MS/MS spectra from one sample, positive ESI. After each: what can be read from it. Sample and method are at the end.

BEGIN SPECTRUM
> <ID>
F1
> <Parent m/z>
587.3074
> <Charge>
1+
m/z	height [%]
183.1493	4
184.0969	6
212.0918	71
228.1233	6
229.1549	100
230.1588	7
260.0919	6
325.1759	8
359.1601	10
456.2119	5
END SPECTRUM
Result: Candidate ion formulas, none certain: C30H43N4O8+ 0.48. RT = 4.7 min

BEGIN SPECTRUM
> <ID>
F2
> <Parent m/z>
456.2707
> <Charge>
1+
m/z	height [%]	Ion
182.1178	8	C10H16NO2+
184.0971	12	C9H14NO3+
212.0919	100	C10H14NO4+
213.0954	7
228.1234	17	C11H18NO4+
229.1549	21	C11H21N2O3+
311.1604	6	C15H23N2O5+
325.1761	93	C16H25N2O5+
326.1793	13
341.2072	6	C17H29N2O5+
END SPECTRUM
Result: C22H38N3O7+; most likely C22H37N3O7 as [M+H]+. No structure assigned. Estimated probability 0.88. RT = 4.1 min

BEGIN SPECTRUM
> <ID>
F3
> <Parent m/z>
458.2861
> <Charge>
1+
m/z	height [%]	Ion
168.1021	13	C9H14NO2+
182.1177	24	C10H16NO2+
200.1282	10	C10H18NO3+
214.1075	42	C10H16NO4+
228.1233	100	C11H18NO4+
229.1269	7
231.1704	6	C11H23N2O3+
326.1793	5
327.1922	20	C16H27N2O5+
341.2073	9	C17H29N2O5+
END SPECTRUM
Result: C22H40N3O7+; most likely C22H39N3O7 as [M+H]+. No structure assigned. Class: Carboxylic acids and derivatives. Estimated probability 0.88. RT = 4.7 min

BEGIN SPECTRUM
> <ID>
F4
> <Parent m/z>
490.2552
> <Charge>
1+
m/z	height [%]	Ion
138.0914	3
182.1177	10	C10H16NO2+
184.0971	4	C9H14NO3+
212.0919	9	C10H14NO4+
228.1232	13	C11H18NO4+
229.1549	5	C11H21N2O3+
263.1393	26	C14H19N2O3+
325.1762	6	C16H25N2O5+
359.1605	100	C19H23N2O5+
360.1638	15
END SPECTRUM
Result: C25H36N3O7+; most likely C25H35N3O7 as [M+H]+. No structure assigned. Estimated probability 0.89. RT = 4.9 min

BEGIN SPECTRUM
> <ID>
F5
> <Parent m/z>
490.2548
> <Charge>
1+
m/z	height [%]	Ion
138.0914	3
166.0864	4	C9H12NO2+
182.1178	10	C10H16NO2+
212.0919	8	C10H14NO4+
228.1233	13	C11H18NO4+
229.1547	4
263.1393	27	C14H19N2O3+
264.1425	3
359.1605	100	C19H23N2O5+
360.1638	15
END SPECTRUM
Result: C25H36N3O7+; most likely C25H35N3O7 as [M+H]+. No structure assigned. Estimated probability 0.89. RT = 5.0 min

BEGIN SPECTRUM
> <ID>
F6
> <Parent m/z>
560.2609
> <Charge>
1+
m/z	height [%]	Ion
229.1549	19	C11H21N2O3+
252.1232	29	C13H18NO4+
263.1396	10	C14H19N2O3+
270.1338	37	C13H20NO5+
286.1075	20	C16H16NO4+
298.1288	100	C14H20NO6+
299.1326	9
304.1182	18	C16H18NO5+
332.1132	71	C17H18NO6+
333.1166	10
END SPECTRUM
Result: C28H38N3O9+; most likely C28H37N3O9 as [M+H]+. No structure assigned. Class: Carboxylic acids and derivatives. Estimated probability 0.90. RT = 4.5 min

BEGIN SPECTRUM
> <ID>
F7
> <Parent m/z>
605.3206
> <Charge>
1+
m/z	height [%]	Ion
120.0810	9
136.0758	8	C8H10NO+
212.0919	11	C10H14NO4+
229.1550	100	C11H21N2O3+
230.1585	8
250.1077	12	C13H16NO4+
278.1026	23	C14H16NO5+
279.1342	4
341.1343	3
END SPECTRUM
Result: Tentative composition C30H45N4O9+. Estimated probability 0.58. RT = 4.1 min

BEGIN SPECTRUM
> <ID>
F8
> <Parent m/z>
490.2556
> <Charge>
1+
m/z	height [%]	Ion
120.0809	17
184.0970	19	C9H14NO3+
212.0919	100	C10H14NO4+
213.0956	8
229.1549	11	C11H21N2O3+
260.0920	8	C14H14NO4+
262.1077	8	C14H16NO4+
325.1762	31	C16H25N2O5+
331.1292	14	C17H19N2O5+
359.1606	21	C19H23N2O5+
END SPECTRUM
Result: C25H36N3O7+; most likely C25H35N3O7 as [M+H]+. No structure assigned. Estimated probability 0.89. RT = 4.6 min

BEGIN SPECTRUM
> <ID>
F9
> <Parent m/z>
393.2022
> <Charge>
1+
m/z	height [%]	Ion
119.0492	4	C8H7O+
120.0808	4
136.0758	88	C8H10NO+
137.0790	4
147.0441	4
165.0547	65	C9H9O3+
166.0581	4
182.0813	100	C9H12NO3+
183.0848	5
184.1333	28	C10H18NO2+
END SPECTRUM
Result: C20H29N2O6+; most likely C20H28N2O6 as [M+H]+. No structure assigned. Class: Carboxylic acids and derivatives. Estimated probability 0.89. RT = 4.9 min

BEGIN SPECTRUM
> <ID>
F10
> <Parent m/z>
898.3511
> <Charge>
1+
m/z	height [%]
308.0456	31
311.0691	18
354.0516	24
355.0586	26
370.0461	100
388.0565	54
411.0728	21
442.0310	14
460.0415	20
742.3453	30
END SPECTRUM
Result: Unknown. RT = 7.1 min

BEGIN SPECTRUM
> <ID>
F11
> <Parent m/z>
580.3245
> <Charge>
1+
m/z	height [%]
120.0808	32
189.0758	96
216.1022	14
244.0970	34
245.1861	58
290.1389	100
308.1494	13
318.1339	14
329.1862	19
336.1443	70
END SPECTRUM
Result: Candidate ion formulas, none certain: C29H46N3O9+ 0.13. RT = 4.7 min

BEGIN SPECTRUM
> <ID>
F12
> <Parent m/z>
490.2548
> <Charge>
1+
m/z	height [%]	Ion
120.0808	10
166.0864	4	C9H12NO2+
182.1177	7	C10H16NO2+
212.0918	12	C10H14NO4+
228.1233	9	C11H18NO4+
263.1392	14	C14H19N2O3+
325.1759	7	C16H25N2O5+
331.1290	7	C17H19N2O5+
359.1604	100	C19H23N2O5+
360.1637	15
END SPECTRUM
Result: C25H36N3O7+; most likely C25H35N3O7 as [M+H]+. No structure assigned. Estimated probability 0.89. RT = 4.4 min

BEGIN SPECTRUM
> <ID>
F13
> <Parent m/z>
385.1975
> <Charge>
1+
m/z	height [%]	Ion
132.1020	27	C6H14NO2+
164.1073	14	C10H14NO+
180.1021	11	C10H14NO2+
182.1178	22	C10H16NO2+
208.0970	15	C11H14NO3+
226.1077	100	C11H16NO4+
226.1440	16	C12H20NO3+
254.1389	34	C13H20NO4+
339.1919	22	C17H27N2O5+ (loss of CH2O2)
367.2232	64
END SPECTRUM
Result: C18H29N2O7+; most likely C18H28N2O7 as [M+H]+. No structure assigned. Class: Carboxylic acids and derivatives. Estimated probability 0.85. RT = 4.5 min

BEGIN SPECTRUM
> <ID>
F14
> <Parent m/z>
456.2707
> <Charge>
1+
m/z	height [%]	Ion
114.0550	3
182.1177	12	C10H16NO2+
184.0969	5	C9H14NO3+
212.0919	24	C10H14NO4+
228.1234	24	C11H18NO4+
229.1550	30	C11H21N2O3+
325.1761	100	C16H25N2O5+
326.1795	12
END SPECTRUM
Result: C22H38N3O7+; most likely C22H37N3O7 as [M+H]+. No structure assigned. Class: Carboxylic acids and derivatives. Estimated probability 0.89. RT = 4.5 min

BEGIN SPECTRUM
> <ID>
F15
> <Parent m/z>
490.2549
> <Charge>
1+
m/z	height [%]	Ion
182.1177	17	C10H16NO2+
184.0970	15	C9H14NO3+
212.0919	74	C10H14NO4+
228.1233	20	C11H18NO4+
229.1549	38	C11H21N2O3+
262.1074	7	C14H16NO4+
263.1392	29	C14H19N2O3+
325.1760	52	C16H25N2O5+
359.1605	100	C19H23N2O5+
360.1641	17
END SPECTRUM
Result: C25H36N3O7+; most likely C25H35N3O7 as [M+H]+. No structure assigned. Estimated probability 0.88. RT = 4.8 min

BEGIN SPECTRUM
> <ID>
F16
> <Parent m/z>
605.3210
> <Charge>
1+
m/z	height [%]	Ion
120.0809	6
136.0758	7	C8H10NO+
212.0919	7	C10H14NO4+
229.1549	100	C11H21N2O3+
230.1586	7
250.1076	10	C13H16NO4+
278.1025	20	C14H16NO5+
279.1342	20	C14H19N2O4+
END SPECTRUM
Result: Tentative composition C30H45N4O9+. Estimated probability 0.58. RT = 4.0 min

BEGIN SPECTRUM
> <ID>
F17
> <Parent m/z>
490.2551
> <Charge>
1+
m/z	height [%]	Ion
120.0809	22
182.1178	10	C10H16NO2+
184.0970	9	C9H14NO3+
212.0920	45	C10H14NO4+
228.1234	14	C11H18NO4+
229.1550	19	C11H21N2O3+
263.1394	17	C14H19N2O3+
331.1294	14	C17H19N2O5+
359.1607	100	C19H23N2O5+
360.1640	16
END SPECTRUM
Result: C25H36N3O7+; most likely C25H35N3O7 as [M+H]+. No structure assigned. Estimated probability 0.87. RT = 4.5 min

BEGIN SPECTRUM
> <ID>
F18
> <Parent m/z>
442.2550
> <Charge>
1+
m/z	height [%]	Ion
184.0970	15	C9H14NO3+
212.0919	81	C10H14NO4+
214.1074	14	C10H16NO4+
215.1393	24	C10H19N2O3+
229.1549	34	C11H21N2O3+
283.1288	12	C13H19N2O5+
311.1603	100	C15H23N2O5+
312.1634	12
325.1760	82	C16H25N2O5+
352.2598	13	C19H34N3O3+ (loss of C2H2O4)
END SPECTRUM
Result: C21H36N3O7+; most likely C21H35N3O7 as [M+H]+. No structure assigned. Estimated probability 0.88. RT = 4.0 min

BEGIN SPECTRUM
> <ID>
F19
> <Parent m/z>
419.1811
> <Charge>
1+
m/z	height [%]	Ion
120.0809	100
166.0864	58	C9H12NO2+
182.1177	18	C10H16NO2+
198.0915	47	C13H12NO+
208.0970	18	C11H14NO3+
226.1076	93	C11H16NO4+
254.1389	33	C13H20NO4+
260.0919	35	C14H14NO4+
373.1762	23	C20H25N2O5+ (loss of CH2O2)
401.2075	59
END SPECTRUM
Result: C21H27N2O7+; most likely C21H26N2O7 as [M+H]+. No structure assigned. Class: Carboxylic acids and derivatives. Estimated probability 0.82. RT = 4.8 min

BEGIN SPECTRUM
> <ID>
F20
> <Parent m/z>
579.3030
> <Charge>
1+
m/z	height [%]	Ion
120.0809	10
213.1232	14	C10H17N2O3+
226.1076	69	C11H16NO4+
229.1549	19	C11H21N2O3+
295.1661	11	C15H23N2O4+
323.1604	100	C16H23N2O5+
324.1640	11
326.2077	21	C16H28N3O4+
332.1132	11	C17H18NO6+
351.1552	66	C17H23N2O6+
END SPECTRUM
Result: C28H43N4O9+; most likely C28H42N4O9 as [M+H]+. No structure assigned. Estimated probability 0.76. RT = 4.6 min

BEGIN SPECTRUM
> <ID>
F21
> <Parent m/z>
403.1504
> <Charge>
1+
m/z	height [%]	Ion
120.0809	4
166.0864	29	C9H12NO2+
210.0763	100	C10H12NO4+
211.0798	8
357.1448	4
359.1605	14	C19H23N2O5+ (loss of CO2)
END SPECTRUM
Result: C20H23N2O7+; most likely C20H22N2O7 as [M+H]+. No structure assigned. Class: Carboxylic acids and derivatives. Estimated probability 0.89. RT = 4.1 min

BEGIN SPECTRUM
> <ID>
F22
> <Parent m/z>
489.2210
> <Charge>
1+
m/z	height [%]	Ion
182.1178	4	C10H16NO2+
197.1286	4	C10H17N2O2+
200.1283	8	C10H18NO3+
214.1076	6	C10H16NO4+
228.1233	12	C11H18NO4+
243.1341	8	C11H19N2O4+
342.1527	13	C14H25NNaO7+
376.1371	34	C17H23NNaO7+
377.1401	3
489.2213	100	C23H34N2NaO8+ precursor
END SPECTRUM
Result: C23H34N2NaO8+; most likely C23H34N2O8 as [M+Na]+. No structure assigned. Another ion of the same compound would help confirm this. Estimated probability 0.84. RT = 4.1 min

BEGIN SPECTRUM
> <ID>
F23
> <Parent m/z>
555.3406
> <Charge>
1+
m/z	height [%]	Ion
120.0810	4
184.0970	5	C9H14NO3+
212.0919	100	C10H14NO4+
213.0956	7
279.1707	4
311.1607	3
325.1761	44	C16H25N2O5+
326.1795	5
438.2603	12	C22H36N3O6+
439.2642	3
END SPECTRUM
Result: C27H47N4O8+; most likely C27H46N4O8 as [M+H]+. No structure assigned. Estimated probability 0.72. RT = 4.2 min

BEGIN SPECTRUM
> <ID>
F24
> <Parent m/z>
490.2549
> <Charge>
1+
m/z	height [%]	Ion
182.1178	8	C10H16NO2+
212.0919	20	C10H14NO4+
228.1234	10	C11H18NO4+
229.1549	19	C11H21N2O3+
262.1076	10	C14H16NO4+
263.1393	14	C14H19N2O3+
325.1761	61	C16H25N2O5+
326.1795	7
359.1605	100	C19H23N2O5+
360.1638	16
END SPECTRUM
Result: C25H36N3O7+; most likely C25H35N3O7 as [M+H]+. No structure assigned. Estimated probability 0.89. RT = 4.3 min

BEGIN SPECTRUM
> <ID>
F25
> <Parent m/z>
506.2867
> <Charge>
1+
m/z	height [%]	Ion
120.0808	39
182.1178	14	C10H16NO2+
216.1022	16	C13H14NO2+
228.1233	25	C11H18NO4+
234.1126	38	C13H16NO3+
245.1862	26	C12H25N2O3+
262.1076	100	C14H16NO4+
263.1111	11
341.2074	11	C17H29N2O5+
359.1605	33	C19H23N2O5+
END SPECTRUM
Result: C26H40N3O7+; most likely C26H39N3O7 as [M+H]+. No structure assigned. Class: Polypeptides. Estimated probability 0.89. RT = 5.0 min

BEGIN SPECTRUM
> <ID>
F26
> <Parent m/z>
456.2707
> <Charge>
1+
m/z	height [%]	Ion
136.0758	3
182.1177	9	C10H16NO2+
184.0969	16	C9H14NO3+
212.0919	100	C10H14NO4+
213.0953	8
226.1077	4
228.1234	21	C11H18NO4+
229.1549	27	C11H21N2O3+
325.1761	77	C16H25N2O5+
326.1794	10
END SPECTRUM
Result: C22H38N3O7+; most likely C22H37N3O7 as [M+H]+. No structure assigned. Class: Carboxylic acids and derivatives. Estimated probability 0.89. RT = 4.4 min

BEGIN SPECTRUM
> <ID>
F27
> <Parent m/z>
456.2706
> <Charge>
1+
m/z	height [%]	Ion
166.0864	4
182.1177	11	C10H16NO2+
212.0919	10	C10H14NO4+
228.1234	14	C11H18NO4+
229.1549	30	C11H21N2O3+
325.1761	100	C16H25N2O5+
326.1796	14
343.1142	9
357.1298	4
END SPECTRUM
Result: C22H38N3O7+; most likely C22H37N3O7 as [M+H]+. No structure assigned. Class: Carboxylic acids and derivatives. Estimated probability 0.88. RT = 4.6 min

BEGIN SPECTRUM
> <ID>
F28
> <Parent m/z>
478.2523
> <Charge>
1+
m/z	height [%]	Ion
110.0714	17	C5H8N3+
120.0809	23
168.1020	16	C9H14NO2+
214.1076	49	C10H16NO4+
262.1078	28	C14H16NO4+
319.1778	38
347.1731	21
364.2211	34	C17H31N3NaO4+
365.1674	26	C16H26N2NaO6+
478.2527	100	C22H37N3NaO7+ precursor
END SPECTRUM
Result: C22H37N3NaO7+; most likely C22H37N3O7 as [M+Na]+. No structure assigned. This scan alone may not settle the call. Estimated probability 0.82. RT = 4.1 min

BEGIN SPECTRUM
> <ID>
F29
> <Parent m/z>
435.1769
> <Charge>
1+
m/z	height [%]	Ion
132.1021	33	C6H14NO2+
136.0759	18	C8H10NO+
214.0865	74	C13H12NO2+
230.0815	45	C13H12NO3+
232.0972	20	C13H14NO3+
248.0920	24	C13H14NO4+
258.0763	18	C14H12NO4+
276.0870	100	C14H14NO5+
389.1712	22	C20H25N2O6+ (loss of CH2O2)
417.2022	14
END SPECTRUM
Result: C21H27N2O8+; most likely C21H26N2O8 as [M+H]+. No structure assigned. Class: Carboxylic acids and derivatives. Estimated probability 0.87. RT = 4.0 min

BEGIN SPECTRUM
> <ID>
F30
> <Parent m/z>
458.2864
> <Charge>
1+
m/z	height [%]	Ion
114.0551	5	C5H8NO2+
168.1021	5	C9H14NO2+
182.1178	23	C10H16NO2+
200.1283	12	C10H18NO3+
214.1075	8	C10H16NO4+
228.1233	100	C11H18NO4+
229.1268	8
231.1706	8	C11H23N2O3+
326.1794	5
327.1924	15	C16H27N2O5+
END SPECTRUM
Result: C22H40N3O7+; most likely C22H39N3O7 as [M+H]+. No structure assigned. Class: Carboxylic acids and derivatives. Estimated probability 0.89. RT = 4.6 min

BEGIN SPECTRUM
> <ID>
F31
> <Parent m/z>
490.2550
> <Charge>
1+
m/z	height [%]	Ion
182.1177	13	C10H16NO2+
184.0969	18	C9H14NO3+
212.0918	100	C10H14NO4+
213.0954	7
228.1232	13	C11H18NO4+
229.1549	16	C11H21N2O3+
263.1396	6	C14H19N2O3+
281.1860	5	C15H25N2O3+
325.1760	37	C16H25N2O5+
359.1606	18	C19H23N2O5+
END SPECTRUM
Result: C25H36N3O7+; most likely C25H35N3O7 as [M+H]+. No structure assigned. Estimated probability 0.89. RT = 4.8 min

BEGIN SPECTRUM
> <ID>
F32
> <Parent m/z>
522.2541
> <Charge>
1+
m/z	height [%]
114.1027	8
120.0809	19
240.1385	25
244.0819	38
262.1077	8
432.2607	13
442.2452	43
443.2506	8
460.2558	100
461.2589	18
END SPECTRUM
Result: Small ions: 114.1027 C5H12N3+. RT = 4.0 min

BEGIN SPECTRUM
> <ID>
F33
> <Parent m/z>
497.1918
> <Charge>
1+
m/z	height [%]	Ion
120.0808	8
168.0656	14	C8H10NO3+
270.1127	30	C16H16NO3+
315.1342	100	C17H19N2O4+
316.1183	43	C17H18NO5+
316.1373	13
333.1446	18	C17H21N2O5+
433.1761	39	C25H25N2O5+ (loss of CH2O2 + H2O)
434.1795	10
451.1866	14	C25H27N2O6+ (loss of CH2O2)
END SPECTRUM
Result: C26H29N2O8+; most likely C26H28N2O8 as [M+H]+. No structure assigned. Class: Carboxylic acids and derivatives. Estimated probability 0.86. RT = 4.3 min

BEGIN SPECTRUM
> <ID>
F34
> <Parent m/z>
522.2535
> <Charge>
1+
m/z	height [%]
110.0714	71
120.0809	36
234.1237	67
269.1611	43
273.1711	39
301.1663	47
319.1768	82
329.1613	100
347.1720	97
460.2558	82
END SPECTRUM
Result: Small ions: 110.0714 C5H8N3+. RT = 4.1 min

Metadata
Organism or sample type: Niastella sp. CF465
Acquired on: Q Exactive
Study design: Bacterial isolates from Populus trees were each grown in R2A medium, and their culture supernatants were profiled by LC-MS/MS. The study surveys the metabolite output of 153 isolates, with culture medium blanks as controls.
Preparation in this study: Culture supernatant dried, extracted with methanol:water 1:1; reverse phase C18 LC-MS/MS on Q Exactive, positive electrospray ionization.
Sample: strain: Niastella sp. CF465; medium: R2A; material: culture supernatant; extract: methanol-water (1:1); method: C18 reverse phase, positive mode, Q Exactive
Study: Populus trees 153 microbial isolates
Accession: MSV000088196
